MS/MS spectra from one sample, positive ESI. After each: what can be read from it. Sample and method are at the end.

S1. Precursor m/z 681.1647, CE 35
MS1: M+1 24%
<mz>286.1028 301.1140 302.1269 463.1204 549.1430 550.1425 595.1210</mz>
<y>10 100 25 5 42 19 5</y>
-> Candidate ion formulas, none certain: C24H34N4O17P+ (score 0.12, explains 91%). RT 2914 s.

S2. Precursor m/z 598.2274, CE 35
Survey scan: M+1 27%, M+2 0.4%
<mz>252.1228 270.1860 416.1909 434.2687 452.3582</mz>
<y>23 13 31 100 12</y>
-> Candidate ion formulas, none certain: C31H36NO11+ (score 0.67, explains 76%). If C31H36NO11+: fragment formulas: 416.1909 C19H30NO9+, 270.1860 C18H24NO+, 252.1228 C13H18NO4+. RT 2919 s.

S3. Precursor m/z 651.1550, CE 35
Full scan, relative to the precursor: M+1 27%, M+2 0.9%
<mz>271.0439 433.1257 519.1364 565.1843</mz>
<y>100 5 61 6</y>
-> The ion is C29H31O17+. A better scan would help confirm this. Estimated probability 0.95. RT 2913 s.
Fragment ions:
271.0439 C11H11O8+
519.1364 C21H27O15+

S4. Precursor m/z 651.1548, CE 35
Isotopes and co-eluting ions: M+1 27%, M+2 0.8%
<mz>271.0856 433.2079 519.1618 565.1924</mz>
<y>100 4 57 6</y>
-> The ion is C29H31O17+. A better scan would help confirm this. Some main peaks are unassigned, so the spectrum may be mixed. RT 2911 s.

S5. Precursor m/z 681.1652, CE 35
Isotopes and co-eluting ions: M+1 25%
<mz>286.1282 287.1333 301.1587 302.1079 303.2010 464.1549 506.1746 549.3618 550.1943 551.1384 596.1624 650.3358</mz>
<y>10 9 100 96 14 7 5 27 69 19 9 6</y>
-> Best ion formula, uncertain: C30H33O18+. A better scan would help confirm this. Estimated probability 0.77. RT 2931 s.
Fragment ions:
287.1333 C10H23O9+
301.1587 C22H21O+
302.1079 C24H14+•
551.1384 C25H27O14+
Structure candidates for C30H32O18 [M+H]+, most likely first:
Chrysoeriol 7-O-(6''-malonyl-apiosyl-glucoside), COc1cc(-c2cc(=O)c3c(O)cc(OC4OC(COC(=O)CC(=O)O)C(O)C(O)C4OC4OCC(O)(CO)C4O)cc3o2)ccc1O 25%
none of these 75%

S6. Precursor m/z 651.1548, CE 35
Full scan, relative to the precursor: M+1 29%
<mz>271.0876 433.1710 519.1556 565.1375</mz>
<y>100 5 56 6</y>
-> The ion is C29H31O17+. A better scan would help confirm this. Some main peaks are unassigned, so the spectrum may be mixed. RT 2909 s.

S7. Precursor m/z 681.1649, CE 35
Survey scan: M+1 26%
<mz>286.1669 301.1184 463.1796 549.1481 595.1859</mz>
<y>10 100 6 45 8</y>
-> Candidate ion formulas, none certain: C24H34N4O17P+ (score 0.17, explains 92%). RT 2918 s.

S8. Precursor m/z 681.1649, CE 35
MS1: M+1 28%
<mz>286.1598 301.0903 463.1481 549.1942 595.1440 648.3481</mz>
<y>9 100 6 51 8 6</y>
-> Best ion formula, uncertain: C30H33O18+. A better scan would help confirm this. RT 2926 s.

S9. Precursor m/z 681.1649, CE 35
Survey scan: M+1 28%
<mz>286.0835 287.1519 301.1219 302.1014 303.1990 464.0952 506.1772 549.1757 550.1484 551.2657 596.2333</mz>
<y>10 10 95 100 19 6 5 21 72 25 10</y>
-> Best ion formula, uncertain: C30H33O18+. A better scan would help confirm this. Estimated probability 0.77. RT 2927 s.
Fragment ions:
286.0835 C16H14O5+•
301.1219 C21H17O2+
550.1484 C29H26O11+•
Structure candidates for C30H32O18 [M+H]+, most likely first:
Chrysoeriol 7-O-(6''-malonyl-apiosyl-glucoside), COc1cc(-c2cc(=O)c3c(O)cc(OC4OC(COC(=O)CC(=O)O)C(O)C(O)C4OC4OCC(O)(CO)C4O)cc3o2)ccc1O 25%
none of these 75%

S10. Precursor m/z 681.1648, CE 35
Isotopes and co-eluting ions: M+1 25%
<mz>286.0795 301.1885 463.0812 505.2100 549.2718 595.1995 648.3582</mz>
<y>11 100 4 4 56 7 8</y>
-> Best ion formula, uncertain: C30H33O18+. A better scan would help confirm this. Some main peaks are unassigned, so the spectrum may be mixed. RT 2928 s.

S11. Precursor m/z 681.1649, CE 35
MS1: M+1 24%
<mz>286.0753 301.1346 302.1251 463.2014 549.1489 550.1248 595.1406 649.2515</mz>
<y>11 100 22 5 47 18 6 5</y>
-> Best ion formula, uncertain: C30H33O18+. A better scan would help confirm this. Some main peaks are unassigned, so the spectrum may be mixed. RT 2929 s.

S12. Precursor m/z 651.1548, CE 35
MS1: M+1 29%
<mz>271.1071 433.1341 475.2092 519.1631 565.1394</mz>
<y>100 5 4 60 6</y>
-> The ion is C29H31O17+. A better scan would help confirm this. Some main peaks are unassigned, so the spectrum may be mixed. RT 2908 s.

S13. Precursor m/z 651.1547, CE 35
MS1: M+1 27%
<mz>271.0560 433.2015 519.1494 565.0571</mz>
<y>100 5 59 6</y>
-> The ion is C29H31O17+. A better scan would help confirm this. RT 2912 s.

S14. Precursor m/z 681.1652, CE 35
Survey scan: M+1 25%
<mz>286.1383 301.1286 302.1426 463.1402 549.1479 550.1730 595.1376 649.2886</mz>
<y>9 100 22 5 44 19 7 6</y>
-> Best ion formula, uncertain: C30H33O18+. A better scan would help confirm this. Estimated probability 0.77. RT 2931 s.
Fragment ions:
301.1286 C14H21O7+
463.1402 C26H23O8+
Structure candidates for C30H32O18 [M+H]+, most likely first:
Chrysoeriol 7-O-(6''-malonyl-apiosyl-glucoside), COc1cc(-c2cc(=O)c3c(O)cc(OC4OC(COC(=O)CC(=O)O)C(O)C(O)C4OC4OCC(O)(CO)C4O)cc3o2)ccc1O 25%
none of these 75%

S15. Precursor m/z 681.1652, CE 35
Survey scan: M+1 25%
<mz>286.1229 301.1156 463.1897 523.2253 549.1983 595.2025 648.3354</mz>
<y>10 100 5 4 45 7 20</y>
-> Best ion formula, uncertain: C30H33O18+. A better scan would help confirm this. RT 2930 s.

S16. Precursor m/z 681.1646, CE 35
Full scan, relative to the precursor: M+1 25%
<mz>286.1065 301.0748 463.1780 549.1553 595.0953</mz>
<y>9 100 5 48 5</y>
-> Candidate ion formulas, none certain: C24H34N4O17P+ (score 0.08, explains 100%). RT 2920 s.

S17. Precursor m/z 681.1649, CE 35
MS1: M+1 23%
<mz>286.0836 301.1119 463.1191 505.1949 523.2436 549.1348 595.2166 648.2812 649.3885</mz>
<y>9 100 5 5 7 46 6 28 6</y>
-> Best ion formula, uncertain: C30H33O18+. A better scan would help confirm this. Estimated probability 0.77. RT 2932 s.
Fragment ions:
301.1119 C10H21O10+
Structure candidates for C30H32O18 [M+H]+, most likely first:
Chrysoeriol 7-O-(6''-malonyl-apiosyl-glucoside), COc1cc(-c2cc(=O)c3c(O)cc(OC4OC(COC(=O)CC(=O)O)C(O)C(O)C4OC4OCC(O)(CO)C4O)cc3o2)ccc1O 25%
none of these 75%

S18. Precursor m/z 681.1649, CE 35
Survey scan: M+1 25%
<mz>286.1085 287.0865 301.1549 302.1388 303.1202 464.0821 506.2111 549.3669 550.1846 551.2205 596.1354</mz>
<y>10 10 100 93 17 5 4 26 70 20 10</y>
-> Candidate ion formulas, none certain: C22H39N2O18P2+ (score 0.13, explains 91%). RT 2916 s.

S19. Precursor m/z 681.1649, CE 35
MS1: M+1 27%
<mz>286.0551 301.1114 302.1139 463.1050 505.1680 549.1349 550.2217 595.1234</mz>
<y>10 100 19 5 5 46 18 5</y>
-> No confident match or formula. RT 2923 s.

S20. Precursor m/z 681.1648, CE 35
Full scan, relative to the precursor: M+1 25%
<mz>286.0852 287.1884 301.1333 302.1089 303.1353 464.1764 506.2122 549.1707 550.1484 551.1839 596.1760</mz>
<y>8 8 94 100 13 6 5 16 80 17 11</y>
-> Best ion formula, uncertain: C30H33O18+. A better scan would help confirm this. Estimated probability 0.77. RT 2928 s.
Fragment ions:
302.1089 C24H14+•
550.1484 C29H26O11+•
596.1760 C27H32O15+•
Structure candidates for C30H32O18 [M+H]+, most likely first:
Chrysoeriol 7-O-(6''-malonyl-apiosyl-glucoside), COc1cc(-c2cc(=O)c3c(O)cc(OC4OC(COC(=O)CC(=O)O)C(O)C(O)C4OC4OCC(O)(CO)C4O)cc3o2)ccc1O 25%
none of these 75%

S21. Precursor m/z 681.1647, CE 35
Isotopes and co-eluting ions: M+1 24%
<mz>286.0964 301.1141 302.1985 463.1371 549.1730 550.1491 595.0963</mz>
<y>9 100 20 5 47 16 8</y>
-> Candidate ion formulas, none certain: C24H34N4O17P+ (score 0.16, explains 95%). RT 2909 s.

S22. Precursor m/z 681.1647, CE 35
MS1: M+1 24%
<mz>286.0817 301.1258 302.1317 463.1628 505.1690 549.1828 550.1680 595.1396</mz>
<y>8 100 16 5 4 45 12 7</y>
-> Candidate ion formulas, none certain: C24H34N4O17P+ (score 0.11, explains 92%). RT 2906 s.

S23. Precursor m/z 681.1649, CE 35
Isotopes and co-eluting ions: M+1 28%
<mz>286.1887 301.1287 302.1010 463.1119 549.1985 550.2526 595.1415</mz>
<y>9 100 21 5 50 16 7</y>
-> Best ion formula, uncertain: C30H33O18+. A better scan would help confirm this. Estimated probability 0.77. RT 2926 s.
Fragment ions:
301.1287 C14H21O7+
302.1010 C13H18O8+•
549.1985 C27H33O12+
Structure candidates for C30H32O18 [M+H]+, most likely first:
Chrysoeriol 7-O-(6''-malonyl-apiosyl-glucoside), COc1cc(-c2cc(=O)c3c(O)cc(OC4OC(COC(=O)CC(=O)O)C(O)C(O)C4OC4OCC(O)(CO)C4O)cc3o2)ccc1O 25%
none of these 75%

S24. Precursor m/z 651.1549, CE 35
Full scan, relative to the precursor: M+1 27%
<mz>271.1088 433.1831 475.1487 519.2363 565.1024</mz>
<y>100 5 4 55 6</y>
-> The ion is C29H31O17+. A better scan would help confirm this. Some main peaks are unassigned, so the spectrum may be mixed. RT 2907 s.

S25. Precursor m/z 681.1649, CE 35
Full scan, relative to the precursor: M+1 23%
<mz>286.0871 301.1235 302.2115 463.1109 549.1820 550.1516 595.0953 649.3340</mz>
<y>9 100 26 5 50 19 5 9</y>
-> Best ion formula, uncertain: C30H33O18+. A better scan would help confirm this. Estimated probability 0.77. RT 2932 s.
Fragment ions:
301.1235 C21H17O2+
595.0953 C25H23O17+ loss of C5H10O
Structure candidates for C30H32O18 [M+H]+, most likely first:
Chrysoeriol 7-O-(6''-malonyl-apiosyl-glucoside), COc1cc(-c2cc(=O)c3c(O)cc(OC4OC(COC(=O)CC(=O)O)C(O)C(O)C4OC4OCC(O)(CO)C4O)cc3o2)ccc1O 25%
none of these 75%

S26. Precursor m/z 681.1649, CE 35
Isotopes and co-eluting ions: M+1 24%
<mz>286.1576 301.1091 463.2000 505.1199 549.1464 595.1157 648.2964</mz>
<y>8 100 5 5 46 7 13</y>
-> Best ion formula, uncertain: C30H33O18+. A better scan would help confirm this. RT 2929 s.

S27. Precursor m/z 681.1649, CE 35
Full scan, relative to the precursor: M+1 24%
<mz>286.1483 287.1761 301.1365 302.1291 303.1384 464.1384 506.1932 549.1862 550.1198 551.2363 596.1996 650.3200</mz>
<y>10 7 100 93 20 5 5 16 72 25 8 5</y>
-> Best ion formula, uncertain: C30H33O18+. A better scan would help confirm this. RT 2930 s.

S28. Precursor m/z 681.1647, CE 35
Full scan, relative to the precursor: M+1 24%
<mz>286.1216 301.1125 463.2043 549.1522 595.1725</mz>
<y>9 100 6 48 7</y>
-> Candidate ion formulas, none certain: C24H34N4O17P+ (score 0.14, explains 96%). RT 2909 s.

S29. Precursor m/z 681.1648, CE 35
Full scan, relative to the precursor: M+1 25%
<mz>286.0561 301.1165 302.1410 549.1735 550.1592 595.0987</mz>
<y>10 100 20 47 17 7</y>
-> Best ion formula, uncertain: C30H33O18+. A better scan would help confirm this. Some main peaks are unassigned, so the spectrum may be mixed. RT 2928 s.

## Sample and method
Listed for the study as a whole: Petroselinum crispum, blank sample
MS platform: LTQ-FT (Thermo Fisher Scientific)
This injection: organism: Petroselinum crispum; cultivar: Paramount; treatment: cultivation shelf grown, 34S labeled; tissue: shoot
Dataset: LC-MS analysis of parsley
Accession: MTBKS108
